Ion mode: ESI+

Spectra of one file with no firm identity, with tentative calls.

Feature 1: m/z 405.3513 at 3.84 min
Large [>30%] | 405.3511 [C30H45+ (precursor)] 92.0277
Medium [10-30%] | 109.1009 [C8H13+] 95.0856 [C7H11+] 201.1635 [C15H21+]
Which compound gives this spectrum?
Likely formula C30H48O2 ([M+H-2H2O]+, ion C30H45+). This scan alone may not settle the call. Confidence 0.72.

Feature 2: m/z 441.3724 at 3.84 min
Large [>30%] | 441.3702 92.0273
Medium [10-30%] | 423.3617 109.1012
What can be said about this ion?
Ion formula probably C30H49O2+.

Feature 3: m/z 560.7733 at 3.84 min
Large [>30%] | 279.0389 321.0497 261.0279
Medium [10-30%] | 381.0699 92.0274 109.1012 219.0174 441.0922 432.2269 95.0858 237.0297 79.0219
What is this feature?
Small ions: 109.1012 C8H13+, 95.0858 C7H11+.

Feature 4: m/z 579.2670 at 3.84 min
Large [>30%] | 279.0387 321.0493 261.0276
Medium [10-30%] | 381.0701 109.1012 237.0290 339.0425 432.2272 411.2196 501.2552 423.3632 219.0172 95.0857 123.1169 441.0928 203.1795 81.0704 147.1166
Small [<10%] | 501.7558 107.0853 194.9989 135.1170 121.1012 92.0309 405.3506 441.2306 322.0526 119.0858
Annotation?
Small ions: 147.1166 C11H15+, 135.1170 C10H15+, 123.1169 C9H15+, 121.1012 C9H13+, 119.0858 C9H11+, 109.1012 C8H13+, 107.0853 C8H11+, 95.0857 C7H11+, 81.0704 C6H9+.

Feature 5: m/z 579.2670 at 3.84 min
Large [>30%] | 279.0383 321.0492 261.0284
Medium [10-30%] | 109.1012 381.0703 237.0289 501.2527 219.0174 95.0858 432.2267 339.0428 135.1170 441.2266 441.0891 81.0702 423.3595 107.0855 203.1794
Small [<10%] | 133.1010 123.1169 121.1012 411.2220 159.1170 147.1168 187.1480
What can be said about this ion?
Small ions: 159.1170 C12H15+, 147.1168 C11H15+, 135.1170 C10H15+, 133.1010 C10H13+, 123.1169 C9H15+, 121.1012 C9H13+, 109.1012 C8H13+, 107.0855 C8H11+, 95.0858 C7H11+, 81.0702 C6H9+.

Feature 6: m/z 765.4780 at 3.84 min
Large [>30%] | 92.0267 109.1010 [C8H13+] 85.0285 [C4H5O2+] 441.3700 423.3603 203.1790 [C15H23+] 95.0859 [C7H11+] 145.0492 [C6H9O4+] 121.1006 [C9H13+] 147.1164 [C11H15+] 107.0856 [C8H11+]
Annotation?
Composition C42H69O12+; not identified further. Confidence 0.92.
Ranked candidates for C42H72O14 [M+H-2H2O]+: Mogroside II-A2, CC(CCC(O)C(C)(C)O)C1CCC2(C)C3CC=C4C(CCC(OC5OC(COC6OC(CO)C(O)C(O)C6O)C(O)C(O)C5O)C4(C)C)C3(C)C(O)CC12C 0.30; Mogroside IIe, CC(CCC(OC1OC(CO)C(O)C(O)C1O)C(C)(C)O)C1CCC2(C)C3CC=C4C(CCC(OC5OC(CO)C(O)C(O)C5O)C4(C)C)C3(C)C(O)CC12C 0.07; Mogroside IIA1, CC(CCC(OC1OC(COC2OC(CO)C(O)C(O)C2O)C(O)C(O)C1O)C(C)(C)O)C1CCC2(C)C3CC=C4C(CCC(O)C4(C)C)C3(C)C(O)CC12C 0.05; not listed 0.58

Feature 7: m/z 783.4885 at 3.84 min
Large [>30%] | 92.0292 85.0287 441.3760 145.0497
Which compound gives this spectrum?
Composition C42H71O13+; not identified further.

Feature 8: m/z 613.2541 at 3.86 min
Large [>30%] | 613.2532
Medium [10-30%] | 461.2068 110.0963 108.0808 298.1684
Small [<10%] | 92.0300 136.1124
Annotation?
Formula candidates: C35H37N2O8+, score 0.26. Small ions: 136.1124 C9H14N+, 110.0963 C7H12N+, 108.0808 C7H10N+.

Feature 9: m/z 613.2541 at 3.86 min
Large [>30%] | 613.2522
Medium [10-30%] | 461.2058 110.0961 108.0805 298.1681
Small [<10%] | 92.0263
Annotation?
Small ions: 110.0961 C7H12N+, 108.0805 C7H10N+.

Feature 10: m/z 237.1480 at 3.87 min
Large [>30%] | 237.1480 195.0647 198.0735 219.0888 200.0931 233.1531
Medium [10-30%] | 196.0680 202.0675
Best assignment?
Ion formula probably C14H21O3+. This scan alone may not settle the call.

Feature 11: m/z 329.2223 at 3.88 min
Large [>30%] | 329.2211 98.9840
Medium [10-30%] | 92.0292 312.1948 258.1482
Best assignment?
Ion formula probably C20H29N2O2+.

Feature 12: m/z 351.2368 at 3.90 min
Large [>30%] | 97.1013 [C7H13+] 83.0858 [C6H11+] 171.1741 [C11H23O+]
Medium [10-30%] | 273.9258 111.1168 [C8H15+] 79.0216 69.0704 [C5H9+] 55.0549 [C4H7+] 291.9349 57.0706 [C4H9+] 71.0859 [C5H11+]
Which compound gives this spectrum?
Ion formula probably C17H35O7+. This ion alone may not settle the call. Confidence 0.76.

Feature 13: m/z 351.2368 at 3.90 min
Large [>30%] | 97.1013 [C7H13+] 171.1734 [C11H23O+] 273.9249 83.0857 [C6H11+] 79.0214 69.0704 [C5H9+]
Medium [10-30%] | 323.9429
Which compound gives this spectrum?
Ion formula probably C17H35O7+. This ion alone may not settle the call. Confidence 0.72.

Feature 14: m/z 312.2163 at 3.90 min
Large [>30%] | 99.0440 [C5H7O2+] 267.1583 [C15H23O4+ loss of C2H7N]
Small [<10%] | 249.1483 [C15H21O3+ loss of C2H9NO] 71.0496 [C4H7O+]
What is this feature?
Ion formula probably C17H30NO4+. Confidence 0.88.

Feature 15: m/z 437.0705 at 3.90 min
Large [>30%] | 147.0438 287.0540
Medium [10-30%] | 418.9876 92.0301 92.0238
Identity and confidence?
Formula candidates: C13H18N4O11P+, score 0.33. Small ions: 92.0238 C4H2N3+.

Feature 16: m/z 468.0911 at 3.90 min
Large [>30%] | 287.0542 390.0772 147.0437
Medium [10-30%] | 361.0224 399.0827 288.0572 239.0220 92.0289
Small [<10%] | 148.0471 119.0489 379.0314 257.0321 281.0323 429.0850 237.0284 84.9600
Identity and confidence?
Formula candidates: C15H22N3O12S+, score 0.18.

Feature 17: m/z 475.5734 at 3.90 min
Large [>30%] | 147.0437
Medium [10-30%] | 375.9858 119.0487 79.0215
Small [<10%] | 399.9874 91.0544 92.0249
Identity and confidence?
Small ions: 119.0487 C8H7O+, 91.0544 C7H7+.

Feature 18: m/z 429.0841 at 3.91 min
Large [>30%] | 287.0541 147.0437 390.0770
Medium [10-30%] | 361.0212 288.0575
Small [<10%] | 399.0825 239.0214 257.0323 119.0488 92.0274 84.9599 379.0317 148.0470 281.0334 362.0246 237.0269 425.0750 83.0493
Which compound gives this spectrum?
Precursor loses C5H8 to 361.0212. Small ions: 119.0488 C8H7O+.

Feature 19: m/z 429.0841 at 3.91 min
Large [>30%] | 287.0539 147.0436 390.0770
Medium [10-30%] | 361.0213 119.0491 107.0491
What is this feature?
Precursor loses C5H8 to 361.0213. Small ions: 107.0491 C7H7O+.
